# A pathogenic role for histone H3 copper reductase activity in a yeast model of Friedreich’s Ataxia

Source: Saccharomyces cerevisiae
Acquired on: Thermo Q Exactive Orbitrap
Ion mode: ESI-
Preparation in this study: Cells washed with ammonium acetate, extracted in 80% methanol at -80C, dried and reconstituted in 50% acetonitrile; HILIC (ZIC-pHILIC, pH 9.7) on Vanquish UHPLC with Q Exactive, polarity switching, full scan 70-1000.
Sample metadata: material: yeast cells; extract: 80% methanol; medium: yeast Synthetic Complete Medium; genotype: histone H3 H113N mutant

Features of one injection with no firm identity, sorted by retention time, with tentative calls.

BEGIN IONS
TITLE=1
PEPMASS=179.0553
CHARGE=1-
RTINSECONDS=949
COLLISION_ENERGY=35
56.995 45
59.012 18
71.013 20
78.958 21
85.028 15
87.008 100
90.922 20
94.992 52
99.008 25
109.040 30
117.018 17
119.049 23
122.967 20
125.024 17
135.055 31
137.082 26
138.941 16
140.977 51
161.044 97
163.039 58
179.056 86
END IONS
Ion formula C6H11O6-; adduct and structure open. Some main peaks are unassigned, so the spectrum may be mixed. The spectrum may be mixed.

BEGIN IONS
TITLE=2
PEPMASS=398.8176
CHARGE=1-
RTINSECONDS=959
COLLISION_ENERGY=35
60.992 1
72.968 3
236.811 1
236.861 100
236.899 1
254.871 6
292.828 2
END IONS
Reads as inorganic or metal-containing ion. Estimated probability 0.80.

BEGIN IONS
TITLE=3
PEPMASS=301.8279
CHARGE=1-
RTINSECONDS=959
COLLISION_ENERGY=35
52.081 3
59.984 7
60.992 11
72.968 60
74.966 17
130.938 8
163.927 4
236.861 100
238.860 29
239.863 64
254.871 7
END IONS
Reads as inorganic or metal-containing ion. Estimated probability 0.80.

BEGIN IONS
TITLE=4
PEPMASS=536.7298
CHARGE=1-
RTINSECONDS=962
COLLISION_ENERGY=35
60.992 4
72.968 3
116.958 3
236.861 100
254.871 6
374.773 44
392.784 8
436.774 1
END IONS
Reads as inorganic or metal-containing ion. Estimated probability 0.80.

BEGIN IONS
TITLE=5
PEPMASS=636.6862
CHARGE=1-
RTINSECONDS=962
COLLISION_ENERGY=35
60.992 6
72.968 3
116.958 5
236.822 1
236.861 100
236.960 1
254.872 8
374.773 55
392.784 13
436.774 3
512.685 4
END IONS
Reads as inorganic or metal-containing ion. Estimated probability 0.80.

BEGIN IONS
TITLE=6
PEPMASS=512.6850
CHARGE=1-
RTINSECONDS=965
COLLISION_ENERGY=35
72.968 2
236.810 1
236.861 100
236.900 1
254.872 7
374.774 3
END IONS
Reads as inorganic or metal-containing ion. Estimated probability 0.80.

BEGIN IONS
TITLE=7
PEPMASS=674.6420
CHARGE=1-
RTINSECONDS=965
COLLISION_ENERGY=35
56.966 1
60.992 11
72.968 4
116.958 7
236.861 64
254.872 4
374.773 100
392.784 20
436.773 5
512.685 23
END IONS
Reads as inorganic or metal-containing ion. Estimated probability 0.80.

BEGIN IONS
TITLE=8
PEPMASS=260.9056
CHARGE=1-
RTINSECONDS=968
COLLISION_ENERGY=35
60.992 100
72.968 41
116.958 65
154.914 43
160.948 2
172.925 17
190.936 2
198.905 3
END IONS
Reads as inorganic or metal-containing ion. Estimated probability 0.80.

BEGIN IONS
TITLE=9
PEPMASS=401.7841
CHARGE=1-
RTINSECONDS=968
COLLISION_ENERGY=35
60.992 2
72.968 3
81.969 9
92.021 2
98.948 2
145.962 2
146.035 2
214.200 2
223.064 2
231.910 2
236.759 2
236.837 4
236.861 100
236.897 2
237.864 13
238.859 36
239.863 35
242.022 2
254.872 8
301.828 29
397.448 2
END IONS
Reads as inorganic or metal-containing ion. Estimated probability 0.80.

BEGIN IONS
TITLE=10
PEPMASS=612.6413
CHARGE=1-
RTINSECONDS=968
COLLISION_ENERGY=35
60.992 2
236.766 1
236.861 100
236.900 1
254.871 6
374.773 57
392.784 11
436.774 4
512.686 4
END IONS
Reads as inorganic or metal-containing ion. Estimated probability 0.80.

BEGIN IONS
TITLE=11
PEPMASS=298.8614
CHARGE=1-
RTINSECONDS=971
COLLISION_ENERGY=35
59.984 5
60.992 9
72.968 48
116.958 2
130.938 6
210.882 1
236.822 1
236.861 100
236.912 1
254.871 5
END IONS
Reads as inorganic or metal-containing ion. Estimated probability 0.80.

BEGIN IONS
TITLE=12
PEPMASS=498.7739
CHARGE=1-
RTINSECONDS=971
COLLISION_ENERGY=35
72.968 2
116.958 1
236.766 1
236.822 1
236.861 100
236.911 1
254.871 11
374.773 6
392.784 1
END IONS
Reads as inorganic or metal-containing ion. Estimated probability 0.80.

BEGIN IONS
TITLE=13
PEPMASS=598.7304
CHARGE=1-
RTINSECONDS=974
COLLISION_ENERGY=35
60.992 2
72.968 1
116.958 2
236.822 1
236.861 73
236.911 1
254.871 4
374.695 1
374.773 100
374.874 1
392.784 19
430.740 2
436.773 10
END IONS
Reads as inorganic or metal-containing ion. Estimated probability 0.80.

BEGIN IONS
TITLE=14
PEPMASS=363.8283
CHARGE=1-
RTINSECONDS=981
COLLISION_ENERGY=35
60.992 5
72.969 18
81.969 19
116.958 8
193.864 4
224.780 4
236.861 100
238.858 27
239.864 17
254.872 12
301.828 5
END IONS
Reads as inorganic or metal-containing ion. Estimated probability 0.80.

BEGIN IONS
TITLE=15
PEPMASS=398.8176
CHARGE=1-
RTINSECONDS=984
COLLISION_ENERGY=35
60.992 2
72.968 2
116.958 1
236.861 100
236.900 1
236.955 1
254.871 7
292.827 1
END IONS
Reads as inorganic or metal-containing ion. Estimated probability 0.80.

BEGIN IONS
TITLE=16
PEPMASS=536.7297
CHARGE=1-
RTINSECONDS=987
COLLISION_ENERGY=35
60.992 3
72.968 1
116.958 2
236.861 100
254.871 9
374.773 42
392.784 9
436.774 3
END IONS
Reads as inorganic or metal-containing ion. Estimated probability 0.80.
